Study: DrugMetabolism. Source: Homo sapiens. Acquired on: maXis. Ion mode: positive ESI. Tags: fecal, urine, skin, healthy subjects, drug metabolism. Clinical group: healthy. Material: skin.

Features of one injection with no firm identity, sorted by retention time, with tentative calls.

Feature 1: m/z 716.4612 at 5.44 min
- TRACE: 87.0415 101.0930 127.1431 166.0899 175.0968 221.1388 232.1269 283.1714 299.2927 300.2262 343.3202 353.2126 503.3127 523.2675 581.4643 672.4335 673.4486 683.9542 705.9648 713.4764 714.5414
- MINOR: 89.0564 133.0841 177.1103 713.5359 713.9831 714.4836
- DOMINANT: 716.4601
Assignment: Tentative composition C34H70NO12S+.

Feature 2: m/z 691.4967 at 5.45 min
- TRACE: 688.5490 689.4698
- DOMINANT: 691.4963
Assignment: Tentative composition C35H72NaO11+. Another ion of the same compound would help confirm this.

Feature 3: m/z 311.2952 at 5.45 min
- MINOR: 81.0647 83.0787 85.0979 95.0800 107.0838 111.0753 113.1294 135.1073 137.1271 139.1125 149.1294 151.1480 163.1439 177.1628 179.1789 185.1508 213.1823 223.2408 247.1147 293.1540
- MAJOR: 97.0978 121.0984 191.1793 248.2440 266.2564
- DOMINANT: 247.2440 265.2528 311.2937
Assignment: Composition C20H39O2+; not identified further.

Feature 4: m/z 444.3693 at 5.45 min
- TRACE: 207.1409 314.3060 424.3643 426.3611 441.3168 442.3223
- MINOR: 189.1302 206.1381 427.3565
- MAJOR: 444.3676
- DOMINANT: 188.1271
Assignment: Tentative composition C25H50NO5+. This scan alone may not settle the call. Confidence 0.78.
Fragment ions: 444.3676 precursor; 206.1381 C9H20NO4+; 188.1271 C9H18NO3+

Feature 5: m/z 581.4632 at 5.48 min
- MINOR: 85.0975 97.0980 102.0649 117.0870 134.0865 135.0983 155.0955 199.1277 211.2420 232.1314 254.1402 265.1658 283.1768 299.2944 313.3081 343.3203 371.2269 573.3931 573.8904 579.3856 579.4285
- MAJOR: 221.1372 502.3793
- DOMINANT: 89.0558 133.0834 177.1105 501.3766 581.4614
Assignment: Likely formula C31H64O9 ([M+H]+, ion C31H65O9+). Confidence 0.79.
Fragment ions: 581.4614 precursor; 501.3766 C28H53O7+ loss of C3H12O2; 371.2269 C16H35O9+; 343.3203 C21H43O3+; 313.3081 C20H41O2+; 299.2944 C19H39O2+; 283.1768 C12H27O7+; 265.1658 C12H25O6+; 211.2420 C15H31+
Possible structures for C31H64O9 [M+H]+ (probability): CCCCCCCCCCCCCCCOCCOCCOCCOCCOCCOCCOCCOCCO: 0.31; none of these: 0.69

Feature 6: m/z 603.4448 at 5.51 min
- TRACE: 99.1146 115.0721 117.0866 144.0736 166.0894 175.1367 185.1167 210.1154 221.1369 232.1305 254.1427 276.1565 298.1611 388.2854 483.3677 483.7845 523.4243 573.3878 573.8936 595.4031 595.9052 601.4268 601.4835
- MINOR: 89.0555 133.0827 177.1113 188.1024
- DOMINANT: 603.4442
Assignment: Composition C31H64NaO9+; not identified further. Another ion of the same compound would help confirm this.

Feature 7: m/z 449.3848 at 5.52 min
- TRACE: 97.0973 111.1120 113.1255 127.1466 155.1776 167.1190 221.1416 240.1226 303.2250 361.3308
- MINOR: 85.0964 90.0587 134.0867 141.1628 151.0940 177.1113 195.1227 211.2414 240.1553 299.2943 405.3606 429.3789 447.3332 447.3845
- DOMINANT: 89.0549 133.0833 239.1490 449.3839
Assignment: Tentative composition C25H53O6+. This scan alone may not settle the call.

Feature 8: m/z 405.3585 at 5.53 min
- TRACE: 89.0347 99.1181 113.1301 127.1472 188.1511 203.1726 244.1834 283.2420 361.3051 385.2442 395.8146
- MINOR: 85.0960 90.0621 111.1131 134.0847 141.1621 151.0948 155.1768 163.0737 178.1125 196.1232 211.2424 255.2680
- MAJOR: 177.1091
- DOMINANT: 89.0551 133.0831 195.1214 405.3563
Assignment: Composition C23H49O5+; not identified further. This scan alone may not settle the call.

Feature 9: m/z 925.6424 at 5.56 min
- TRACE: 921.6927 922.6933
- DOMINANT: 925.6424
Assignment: Tentative composition C46H94NaO16+. Another ion of the same compound would help confirm this.

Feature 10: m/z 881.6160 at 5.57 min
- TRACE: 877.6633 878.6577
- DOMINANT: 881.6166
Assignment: Composition C44H90NaO15+; not identified further. Another ion of the same compound would help confirm this.

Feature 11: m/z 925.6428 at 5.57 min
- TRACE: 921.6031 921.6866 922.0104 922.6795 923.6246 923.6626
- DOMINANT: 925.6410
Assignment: Tentative composition C46H94NaO16+. Another ion of the same compound would help confirm this.

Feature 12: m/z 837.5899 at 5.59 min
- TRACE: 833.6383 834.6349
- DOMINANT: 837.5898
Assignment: Tentative composition C42H86NaO14+. Another ion of the same compound would help confirm this.

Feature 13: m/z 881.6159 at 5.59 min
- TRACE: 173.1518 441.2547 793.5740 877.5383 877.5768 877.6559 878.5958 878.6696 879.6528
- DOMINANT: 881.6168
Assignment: Tentative composition C44H90NaO15+. Another ion of the same compound would help confirm this.

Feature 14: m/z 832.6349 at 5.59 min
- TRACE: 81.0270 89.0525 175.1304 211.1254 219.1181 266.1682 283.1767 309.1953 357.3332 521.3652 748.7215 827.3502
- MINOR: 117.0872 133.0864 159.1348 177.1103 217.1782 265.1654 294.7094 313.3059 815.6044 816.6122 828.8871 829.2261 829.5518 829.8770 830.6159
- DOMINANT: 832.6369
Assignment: Tentative composition C42H90NO14+. Another ion of the same compound would help confirm this.

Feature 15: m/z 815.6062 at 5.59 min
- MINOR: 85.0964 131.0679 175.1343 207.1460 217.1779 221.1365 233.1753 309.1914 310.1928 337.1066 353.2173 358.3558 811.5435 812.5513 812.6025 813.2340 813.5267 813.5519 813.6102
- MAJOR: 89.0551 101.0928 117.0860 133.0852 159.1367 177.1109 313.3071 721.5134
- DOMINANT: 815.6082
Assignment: Tentative composition C42H87O14+. This scan alone may not settle the call.
